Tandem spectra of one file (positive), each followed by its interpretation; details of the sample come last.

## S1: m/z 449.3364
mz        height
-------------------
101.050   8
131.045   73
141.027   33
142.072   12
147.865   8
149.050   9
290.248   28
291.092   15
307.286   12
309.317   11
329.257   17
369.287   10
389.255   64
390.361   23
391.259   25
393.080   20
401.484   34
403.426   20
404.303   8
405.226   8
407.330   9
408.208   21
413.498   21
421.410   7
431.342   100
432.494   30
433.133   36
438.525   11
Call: Ion formula probably C26H45N2O4+. A better scan would help confirm this. RT = 669 s

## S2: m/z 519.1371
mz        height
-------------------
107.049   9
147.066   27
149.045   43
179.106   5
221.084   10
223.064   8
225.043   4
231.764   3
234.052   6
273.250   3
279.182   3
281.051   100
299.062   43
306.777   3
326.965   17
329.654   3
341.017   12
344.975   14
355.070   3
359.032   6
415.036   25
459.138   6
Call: By mass alone: 149.045 C5H9O5+, 107.049 C7H7O+. No formula scored well. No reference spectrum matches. RT = 671 s

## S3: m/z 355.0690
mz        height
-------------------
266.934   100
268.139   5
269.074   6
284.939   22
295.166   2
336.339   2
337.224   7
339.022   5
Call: Likely siloxane background ion. A better scan would help confirm this. RT = 675 s

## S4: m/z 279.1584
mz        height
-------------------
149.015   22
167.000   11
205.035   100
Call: Ion formula probably C16H23O4+. Some main peaks are unassigned, so the spectrum may be mixed. RT = 682 s

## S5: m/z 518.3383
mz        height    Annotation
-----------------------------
122.926   5
127.939   6
161.019   5
172.186   5
173.900   5
202.895   5
207.774   6
252.115   5
261.733   6
333.122   11
381.300   9
389.188   100       C22H30O4P+
396.261   6
445.250   85        C26H38O4P+
501.311   39        C30H46O4P+
Call: Ion formula probably C30H49NO4P+. Another ion of the same compound would help confirm this. RT = 684 s

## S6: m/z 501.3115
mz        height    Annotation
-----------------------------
333.125   10        C18H22O4P+
389.187   100       C22H30O4P+
445.250   36        C26H38O4P+
Call: Ion C30H46O4P+, likely [M+H]+ of C30H45O4P; structure open. RT = 692 s.
Chance of each structure for C30H45O4P [M+H]+: CC1c2cc(C(C)(C)C)cc(C(C)(C)C)c2OP(=O)(O)Oc2c1cc(C(C)(C)C)cc2C(C)(C)C 0.22; Cc1c(C(C)(C)C)cc(C(C)(C)C)c2c1-c1c(C)c(C(C)(C)C)cc(C(C)(C)C)c1OP(=O)(O)O2 0.06; CC(C)(C)c1cc2c(c(C(C)(C)C)c1)OP(=O)(O)Oc1c(cc(C(C)(C)C)cc1C(C)(C)C)CC2 0.04; something else 0.68

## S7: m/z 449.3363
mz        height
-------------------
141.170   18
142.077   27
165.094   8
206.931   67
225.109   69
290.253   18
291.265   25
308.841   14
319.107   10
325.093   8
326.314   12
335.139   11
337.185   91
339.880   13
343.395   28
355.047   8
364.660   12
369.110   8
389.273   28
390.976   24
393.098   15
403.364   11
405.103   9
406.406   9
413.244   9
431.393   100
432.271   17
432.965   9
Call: Ion formula probably C26H45N2O4+. A better scan would help confirm this. Some main peaks are unassigned, so the spectrum may be mixed. RT = 694 s

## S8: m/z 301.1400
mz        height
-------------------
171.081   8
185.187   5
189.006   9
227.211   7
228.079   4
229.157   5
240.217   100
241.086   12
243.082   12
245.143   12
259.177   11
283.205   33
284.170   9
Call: The ion is C16H22NaO4+. Another ion of the same compound would help confirm this. RT = 694 s

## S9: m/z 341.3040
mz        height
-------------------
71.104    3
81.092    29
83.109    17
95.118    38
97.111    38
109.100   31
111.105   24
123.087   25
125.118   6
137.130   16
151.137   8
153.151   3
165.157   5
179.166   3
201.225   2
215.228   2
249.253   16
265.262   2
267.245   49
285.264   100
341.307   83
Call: Ion formula probably C21H41O3+. A better scan would help confirm this. Some main peaks are unassigned, so the spectrum may be mixed. RT = 704 s

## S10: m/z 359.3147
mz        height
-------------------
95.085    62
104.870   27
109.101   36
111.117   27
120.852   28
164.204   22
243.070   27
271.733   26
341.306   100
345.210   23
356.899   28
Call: The ion is C21H43O4+. RT = 704 s

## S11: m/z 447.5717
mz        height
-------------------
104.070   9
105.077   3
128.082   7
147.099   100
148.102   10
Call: By mass alone: 128.082 C5H10N3O+, 104.070 C4H10NO2+. No formula scored well. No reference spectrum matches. RT = 705 s

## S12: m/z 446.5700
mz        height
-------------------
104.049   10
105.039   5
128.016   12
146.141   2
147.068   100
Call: Likely siloxane background ion. A better scan would help confirm this. RT = 707 s

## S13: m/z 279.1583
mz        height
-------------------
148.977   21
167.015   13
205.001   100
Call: Ion formula probably C16H23O4+. Some main peaks are unassigned, so the spectrum may be mixed. RT = 709 s

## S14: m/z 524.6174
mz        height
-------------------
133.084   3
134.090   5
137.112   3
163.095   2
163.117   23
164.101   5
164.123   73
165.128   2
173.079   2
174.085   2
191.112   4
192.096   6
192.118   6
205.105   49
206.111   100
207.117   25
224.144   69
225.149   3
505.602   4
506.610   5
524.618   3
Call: Likely inorganic or metal-containing ion. A better scan would help confirm this. RT = 712 s

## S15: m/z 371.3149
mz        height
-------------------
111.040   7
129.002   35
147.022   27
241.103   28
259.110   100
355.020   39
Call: The ion is C22H43O4+. A better scan would help confirm this. Some main peaks are unassigned, so the spectrum may be mixed. RT = 715 s

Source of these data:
Species: Homo sapiens
Acquired on: LTQ Velos ETD
Clinical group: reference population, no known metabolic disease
Material: cerebrospinal fluid
Method: LC-MS/MS lipidomics, positive mode
Project: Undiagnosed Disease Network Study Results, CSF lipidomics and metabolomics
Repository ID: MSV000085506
